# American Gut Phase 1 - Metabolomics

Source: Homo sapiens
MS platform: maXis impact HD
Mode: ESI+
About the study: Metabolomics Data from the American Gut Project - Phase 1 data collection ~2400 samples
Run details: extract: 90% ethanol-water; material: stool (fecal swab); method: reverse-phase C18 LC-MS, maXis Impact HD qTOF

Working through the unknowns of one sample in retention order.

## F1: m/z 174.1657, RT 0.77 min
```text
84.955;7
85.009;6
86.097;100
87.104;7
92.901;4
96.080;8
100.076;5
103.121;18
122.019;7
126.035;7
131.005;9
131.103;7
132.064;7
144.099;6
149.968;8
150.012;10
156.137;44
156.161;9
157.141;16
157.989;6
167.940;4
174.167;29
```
No confident match or formula.

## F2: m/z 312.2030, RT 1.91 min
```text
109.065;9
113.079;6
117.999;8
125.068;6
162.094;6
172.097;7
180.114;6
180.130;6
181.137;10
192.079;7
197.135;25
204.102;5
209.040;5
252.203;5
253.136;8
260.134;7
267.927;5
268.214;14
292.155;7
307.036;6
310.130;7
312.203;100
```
Neutral losses: CO2 to 268.214. Small ions: 109.065 C7H9O+.

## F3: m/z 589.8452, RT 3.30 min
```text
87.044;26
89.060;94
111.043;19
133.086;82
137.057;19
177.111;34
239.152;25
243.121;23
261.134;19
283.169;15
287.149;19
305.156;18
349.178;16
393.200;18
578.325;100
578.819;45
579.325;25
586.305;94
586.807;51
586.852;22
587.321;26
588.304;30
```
Small ions: 133.086 C6H13O3+, 89.060 C4H9O2+, 87.044 C4H7O2+.

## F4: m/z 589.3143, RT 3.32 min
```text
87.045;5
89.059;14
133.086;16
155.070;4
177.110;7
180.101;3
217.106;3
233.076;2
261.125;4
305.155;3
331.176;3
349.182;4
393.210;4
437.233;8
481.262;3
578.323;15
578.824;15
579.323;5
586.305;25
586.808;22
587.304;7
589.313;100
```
Small ions: 155.070 C8H11O3+, 89.059 C4H9O2+.

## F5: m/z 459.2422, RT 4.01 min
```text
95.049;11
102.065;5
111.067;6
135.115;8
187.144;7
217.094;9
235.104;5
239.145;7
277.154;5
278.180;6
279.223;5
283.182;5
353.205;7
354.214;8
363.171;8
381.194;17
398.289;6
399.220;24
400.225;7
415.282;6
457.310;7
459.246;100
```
Neutral losses: C2H4O2 to 399.220, C6H6 to 381.194.

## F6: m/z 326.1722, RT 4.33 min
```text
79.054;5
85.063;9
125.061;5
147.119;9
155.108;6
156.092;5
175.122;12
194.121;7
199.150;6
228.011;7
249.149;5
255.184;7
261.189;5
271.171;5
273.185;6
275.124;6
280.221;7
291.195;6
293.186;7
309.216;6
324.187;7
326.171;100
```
Ion formula C18H25NNaO3+; adduct and structure open. This ion alone may not settle the call.

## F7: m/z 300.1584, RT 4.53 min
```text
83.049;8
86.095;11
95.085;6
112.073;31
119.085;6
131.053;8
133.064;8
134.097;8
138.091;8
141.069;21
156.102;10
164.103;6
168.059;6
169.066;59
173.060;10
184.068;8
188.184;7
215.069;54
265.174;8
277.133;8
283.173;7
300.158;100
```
Ion formula C18H22NO3+; adduct and structure open. A better scan would help confirm this.

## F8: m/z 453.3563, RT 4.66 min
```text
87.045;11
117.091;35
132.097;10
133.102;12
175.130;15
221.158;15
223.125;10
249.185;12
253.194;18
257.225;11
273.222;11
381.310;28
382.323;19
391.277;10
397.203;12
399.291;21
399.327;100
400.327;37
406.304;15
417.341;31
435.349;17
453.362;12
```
Ion formula probably C27H49O5+.
